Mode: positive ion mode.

{"Id": "F1", "Pepmass": 238.1437, "data": [[108.081, 5.5, "C7H10N+"], [109.065, 9.9, "C7H9O+"], [119.086, 7.6, "C9H11+"], [136.112, 25.2, "C9H14N+"], [137.095, 8.5, "C9H13O+"], [148.075, 19.8, "C9H10NO+ (C4H10O2 lost)"], [150.129, 4.9], [178.122, 100.0, "C11H16NO+ (C2H4O2 lost)"], [179.125, 9.0], [238.143, 9.6, "C13H20NO3+ precursor"]]}
Assignment: Likely formula C13H19NO3 ([M+H]+, ion C13H20NO3+). tR 5.3 min.

{"Id": "F2", "Pepmass": 424.3058, "data": [[145.100, 6.6, "C11H13+"], [147.116, 7.7], [157.101, 7.5, "C12H13+"], [171.119, 8.6], [183.117, 10.6, "C14H15+"], [185.132, 6.4, "C14H17+"], [187.149, 6.4], [209.133, 20.2, "C16H17+"], [225.127, 5.5, "C16H17O+"], [225.163, 6.7, "C17H21+"], [227.142, 11.4], [235.148, 14.6], [245.153, 16.2], [246.160, 6.8], [249.180, 6.3], [253.155, 17.0], [253.196, 5.9], [259.170, 5.6], [271.171, 31.7], [272.171, 6.2], [285.186, 6.8], [297.186, 16.9], [307.241, 6.3, "C23H31+"], [311.201, 7.1, "C21H27O2+"], [317.225, 15.3], [318.230, 6.7], [335.238, 44.1, "C24H31O+ (H11NO4 lost)"], [336.243, 9.5], [351.230, 7.7], [353.248, 100.0, "C24H33O2+ (H9NO3 lost)"], [354.250, 27.9], [369.238, 7.1], [371.258, 23.8, "C24H35O3+ (2 H2O + NH3 lost)"], [372.258, 9.2], [389.269, 10.1, "C24H37O4+ (H2O + NH3 lost)"], [409.207, 10.7]]}
Assignment: [M+NH4]+ of C24H38O5; best candidate, uncertain: 7-Ketodeoxycholic acid, CC(CCC(=O)O)C1CCC2C3C(=O)CC4CC(O)CCC4(C)C3CC(O)C12C. tR 5.2 min.
Ranked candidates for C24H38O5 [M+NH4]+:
- 7-Ketodeoxycholic acid, CC(CCC(=O)O)C1CCC2C3C(=O)CC4CC(O)CCC4(C)C3CC(O)C12C (65%)
- other (35%)

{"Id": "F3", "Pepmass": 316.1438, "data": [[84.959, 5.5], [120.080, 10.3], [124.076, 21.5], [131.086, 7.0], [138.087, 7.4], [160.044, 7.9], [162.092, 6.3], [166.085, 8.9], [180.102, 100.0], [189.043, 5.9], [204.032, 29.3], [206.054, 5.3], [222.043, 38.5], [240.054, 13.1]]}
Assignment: Likely calcium adduct ion: CaC13H26NO5+. tR 5.7 min.

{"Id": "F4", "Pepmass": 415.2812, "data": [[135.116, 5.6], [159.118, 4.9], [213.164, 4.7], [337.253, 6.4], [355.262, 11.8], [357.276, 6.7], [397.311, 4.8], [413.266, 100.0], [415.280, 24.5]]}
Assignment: The ion is C24H40NaO4+. May be an in-source fragment. tR 6.3 min.

{"Id": "F5", "Pepmass": 593.3329, "data": [[124.076, 7.2, "C7H10NO+"], [180.102, 100.0, "C10H14NO2+"], [181.105, 12.1], [303.170, 52.1, "C17H23N2O3+"], [304.173, 11.1], [343.165, 11.6, "C19H23N2O4+"], [344.172, 9.1], [468.249, 8.9, "C26H34N3O5+"]]}
Assignment: [M+H]+ of C33H44N4O6; best candidate, uncertain: Urobilinogen, CCC1=C(C)C(Cc2[nH]c(Cc3[nH]c(CC4NC(=O)C(C)=C4CC)c(C)c3CCC(=O)O)c(CCC(=O)O)c2C)NC1=O. tR 5.7 min.
Ranked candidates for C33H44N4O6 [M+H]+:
- Urobilinogen, CCC1=C(C)C(Cc2[nH]c(Cc3[nH]c(CC4NC(=O)C(C)=C4CC)c(C)c3CCC(=O)O)c(CCC(=O)O)c2C)NC1=O (69%)
- CCC1=C(C)C(Cc2[nH]c(Cc3[nH]c(CC4NC(=O)C(CC)=C4C)c(C)c3CCC(=O)O)c(CCC(=O)O)c2C)NC1=O (6%)
- other (25%)

{"Id": "F6", "Pepmass": 290.2689, "data": [[88.075, 21.0, "C4H10NO+"], [100.076, 6.4, "C5H10NO+"], [109.066, 5.3], [118.087, 6.4, "C5H12NO2+"], [242.247, 100.0, "C15H32NO+ (CH4O2 lost)"], [243.252, 10.2], [244.257, 4.5], [290.268, 22.8, "C16H36NO3+ precursor"]]}
Assignment: Best ion formula, uncertain: C16H36NO3+. tR 5.6 min.
Ranked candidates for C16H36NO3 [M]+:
- dodecyl-hydroxy-bis(2-hydroxyethyl)azanium, CCCCCCCCCCCC[N+](O)(CCO)CCO (43%)
- other (57%)

{"Id": "F7", "Pepmass": 303.1702, "data": [[120.082, 4.1], [124.076, 6.1, "C7H10NO+"], [148.075, 5.4], [166.086, 7.2, "C9H12NO2+"], [174.092, 4.9, "C11H12NO+"], [180.100, 6.1], [188.105, 4.4], [213.103, 9.5], [214.112, 7.2], [215.117, 17.8, "C13H15N2O+ (C4H8O2 lost)"], [215.155, 7.7, "C14H19N2+ (C3H4O3 lost)"], [226.123, 6.7, "C15H16NO+ (C2H7NO2 lost)"], [227.119, 5.8], [228.124, 15.1], [229.133, 9.3, "C14H17N2O+ (C3H6O2 lost)"], [230.140, 9.1], [243.150, 100.0, "C15H19N2O+ (C2H4O2 lost)"], [244.152, 19.5], [266.211, 12.6], [284.221, 4.0], [303.170, 24.0, "C17H23N2O3+ precursor"]]}
Assignment: [M+H]+ of C17H22N2O3; a weak lead is CCC1=C(C)C(=O)NC1=Cc1[nH]c(C)c(CCC(=O)O)c1C or something close to it. A better scan would help confirm this. tR 5.1 min.
Ranked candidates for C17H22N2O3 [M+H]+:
- CCC1=C(C)C(=O)NC1=Cc1[nH]c(C)c(CCC(=O)O)c1C (26%)
- CCC1=C(CC)C(=Cc2[nH]cc(CCC(=O)O)c2C)NC1=O (4%)
- CCC1=C(C)C(=O)NC1=Cc1cc(C)c(CCCC(=O)O)[nH]1 (4%)
- other (66%)

{"Id": "F8", "Pepmass": 563.3364, "data": [[81.067, 5.2], [85.028, 14.8, "C4H5O2+"], [107.086, 4.6, "C8H11+"], [121.100, 7.7], [126.022, 35.6, "C2H8NO3S+"], [133.101, 4.8, "C10H13+"], [137.094, 6.9], [144.103, 14.0], [151.113, 5.1], [162.112, 6.0, "C7H16NO3+"], [195.140, 4.6], [277.218, 10.3], [279.221, 4.8], [361.234, 5.8, "C17H33N2O6+"], [379.247, 7.5, "C22H35O5+"], [402.231, 8.7, "C20H36NO5S+"], [425.180, 5.4], [426.178, 6.1], [429.262, 7.8, "C18H41N2O7S+"], [437.338, 14.7, "C25H45N2O4+"], [438.321, 70.6, "C25H44NO5+"], [439.324, 22.1], [440.333, 6.3], [443.184, 7.2], [445.216, 5.2], [451.255, 6.8], [461.196, 5.7], [463.234, 6.6], [481.247, 14.2], [504.251, 4.8], [505.280, 5.2], [561.306, 5.4], [561.337, 5.4], [563.338, 100.0, "C27H51N2O8S+ precursor"]]}
Assignment: Likely formula C27H50N2O8S ([M+H]+, ion C27H51N2O8S+). tR 5.2 min.
Ranked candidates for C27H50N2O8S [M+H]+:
- C[N+](C)(C)CC(CC(=O)[O-])OC(=O)CCCCCCCC=CCCCCCCCC(=O)NCCS(=O)(=O)O (in silico) (22%)
- other (78%)

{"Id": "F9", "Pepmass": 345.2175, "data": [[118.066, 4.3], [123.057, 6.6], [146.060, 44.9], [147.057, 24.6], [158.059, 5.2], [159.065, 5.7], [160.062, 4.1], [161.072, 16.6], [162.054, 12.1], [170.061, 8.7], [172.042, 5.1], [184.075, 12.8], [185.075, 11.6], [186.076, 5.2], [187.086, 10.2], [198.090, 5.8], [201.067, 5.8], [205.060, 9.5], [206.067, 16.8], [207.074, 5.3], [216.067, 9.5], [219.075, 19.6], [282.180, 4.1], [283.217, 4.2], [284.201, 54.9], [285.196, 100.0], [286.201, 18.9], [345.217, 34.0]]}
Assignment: Precursor loses C2H4O2 to 285.196. Formula candidates: C20H29N2O3+, score 0.90. The first would be C20H28N2O3 as [M+H]+. Under C20H29N2O3+: assigned ions: 285.196 C18H25N2O+, 284.201 C19H26NO+, 283.217 C19H27N2+, 205.060 C10H9N2O3+, 198.090 C13H12NO+, 187.086 C11H11N2O+, 184.075 C12H10NO+, 170.061 C11H8NO+, 162.054 C9H8NO2+, 161.072 C9H9N2O+, 146.060 C9H8NO+, 118.066 C8H8N+. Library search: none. tR 5.6 min.

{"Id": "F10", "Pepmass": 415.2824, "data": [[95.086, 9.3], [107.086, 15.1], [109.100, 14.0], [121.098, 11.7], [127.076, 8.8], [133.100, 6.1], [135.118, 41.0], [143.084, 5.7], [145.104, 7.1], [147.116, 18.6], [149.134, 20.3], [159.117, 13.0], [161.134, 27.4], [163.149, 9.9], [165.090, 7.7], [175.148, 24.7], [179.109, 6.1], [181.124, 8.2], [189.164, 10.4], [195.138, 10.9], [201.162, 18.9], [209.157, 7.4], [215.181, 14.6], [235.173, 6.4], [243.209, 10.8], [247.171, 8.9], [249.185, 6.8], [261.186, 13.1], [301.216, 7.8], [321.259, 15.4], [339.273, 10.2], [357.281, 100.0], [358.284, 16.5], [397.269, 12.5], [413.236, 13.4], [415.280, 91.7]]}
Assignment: The ion is C24H40NaO4+. A better scan would help confirm this. tR 5.9 min.

{"Id": "F11", "Pepmass": 785.5912, "data": [[309.258, 56.3, "C23H33+"], [310.261, 30.8], [311.264, 4.0], [337.252, 21.3, "C24H33O+"], [338.256, 10.6], [355.263, 81.0, "C24H35O2+"], [356.267, 48.7], [357.274, 11.5], [373.273, 100.0, "C24H37O3+"], [374.277, 61.2], [375.280, 10.2], [391.284, 39.0, "C24H39O4+"], [392.287, 28.3]]}
Assignment: Best ion formula, uncertain: C48H81O8+. tR 6.0 min.

{"Id": "F12", "Pepmass": 411.2508, "data": [[85.029, 0.5, "C4H5O2+"], [119.085, 0.5, "C9H11+"], [145.101, 1.4, "C11H13+"], [147.115, 0.9], [157.099, 0.5], [197.132, 1.0, "C15H17+"], [199.150, 0.7], [213.166, 0.5], [309.254, 0.9], [326.257, 0.5], [395.292, 1.0], [409.206, 0.6], [411.250, 100.0, "C24H36NaO4+ precursor"]]}
Assignment: Likely formula C24H36O4 ([M+Na]+, ion C24H36NaO4+). Likely class: Steroids and steroid derivatives. A better scan would help confirm this. tR 6.0 min.
Ranked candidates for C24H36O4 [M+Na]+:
- 3,12-Diketocholanic acid, CC(CCC(=O)O)C1CCC2C3CCC4CC(=O)CCC4(C)C3CC(=O)C12C (48%)
- CC(C=CC(=O)O)C1CCC2C3C(=O)CC4CC(O)CCC4(C)C3CCC12C (5%)
- other (47%)

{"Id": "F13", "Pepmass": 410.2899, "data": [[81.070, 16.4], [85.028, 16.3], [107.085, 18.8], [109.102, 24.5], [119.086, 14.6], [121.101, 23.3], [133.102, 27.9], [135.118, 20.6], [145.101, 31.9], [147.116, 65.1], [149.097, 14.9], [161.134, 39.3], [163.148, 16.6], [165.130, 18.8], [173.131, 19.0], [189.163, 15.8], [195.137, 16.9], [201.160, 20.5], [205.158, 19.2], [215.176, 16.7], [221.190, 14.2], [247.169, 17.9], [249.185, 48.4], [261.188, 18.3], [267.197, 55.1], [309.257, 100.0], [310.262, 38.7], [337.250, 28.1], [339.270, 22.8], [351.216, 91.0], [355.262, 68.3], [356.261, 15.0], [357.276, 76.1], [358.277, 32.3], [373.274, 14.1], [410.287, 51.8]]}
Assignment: Precursor loses C3H9N to 351.216. By mass alone: 145.101 C11H13+, 121.101 C9H13+, 119.086 C9H11+, 107.085 C8H11+, 81.070 C6H9+. No confident formula. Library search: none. tR 5.9 min.

{"Id": "F14", "Pepmass": 615.3152, "data": [[146.058, 7.2, "C7H9NNaO+"], [180.103, 8.4, "C10H14NO2+"], [202.084, 32.3, "C10H13NNaO2+"], [203.087, 7.9], [281.160, 5.6, "C13H21N4O3+"], [313.152, 100.0, "C16H22N2NaO3+"], [314.155, 20.0], [325.153, 42.1], [326.156, 9.6], [490.234, 11.2], [491.231, 4.2], [615.315, 26.2, "C33H44N4NaO6+ precursor"]]}
Assignment: Likely Urobilinogen, CCC1=C(C)C(Cc2[nH]c(Cc3[nH]c(CC4NC(=O)C(C)=C4CC)c(C)c3CCC(=O)O)c(CCC(=O)O)c2C)NC1=O (C33H44N4O6, [M+Na]+). tR 5.7 min.
Ranked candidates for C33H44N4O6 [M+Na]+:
- Urobilinogen, CCC1=C(C)C(Cc2[nH]c(Cc3[nH]c(CC4NC(=O)C(C)=C4CC)c(C)c3CCC(=O)O)c(CCC(=O)O)c2C)NC1=O (71%)
- CCC1=C(C)C(Cc2[nH]c(Cc3[nH]c(CC4NC(=O)C(CC)=C4C)c(C)c3CCC(=O)O)c(CCC(=O)O)c2C)NC1=O (8%)
- other (21%)

{"Id": "F15", "Pepmass": 783.5761, "data": [[195.139, 4.6, "C12H19O2+"], [337.253, 20.3, "C24H33O+"], [338.255, 4.3], [339.268, 8.3, "C24H35O+"], [355.263, 62.2, "C24H35O2+"], [356.266, 17.0], [357.279, 100.0, "C24H37O2+"], [358.282, 22.1], [373.274, 27.1, "C24H37O3+"], [374.277, 7.5]]}
Assignment: [M+H]+ of C48H78O8; a weak lead is CC(CCC(=O)O)C1CCC2C3C(O)CC4CC(OC(=O)CCC(C)C5CCC6C7C(O)CC8CC(O)CCC8(C)C7CC(O)C56C)CCC4(C)C3CCC12C or something close to it. tR 6.3 min.
Ranked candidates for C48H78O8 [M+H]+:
- CC(CCC(=O)O)C1CCC2C3C(O)CC4CC(OC(=O)CCC(C)C5CCC6C7C(O)CC8CC(O)CCC8(C)C7CC(O)C56C)CCC4(C)C3CCC12C (38%)
- CC(CCC(=O)OC1CCC2(C)C(C1)CC(O)C1C2CC(O)C2(C)C(C(C)CCC(=O)O)CCC12)C1CCC2C3CCC4CC(O)CCC4(C)C3CC(O)C12C (10%)
- CC(CCC(=O)OC1CCC2(C)C(C1)CC(O)C1C2CC(O)C2(C)C(C(C)CCC(=O)O)CCC12)C1CCC2C3C(O)CC4CC(O)CCC4(C)C3CCC12C (7%)
- other (45%)

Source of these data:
Organism or sample type: Acinonyx jubatus
MS platform: maXis
Health: healthy
Material: feces
Method: C18 positive ESI maXis
Time: revert
Dataset: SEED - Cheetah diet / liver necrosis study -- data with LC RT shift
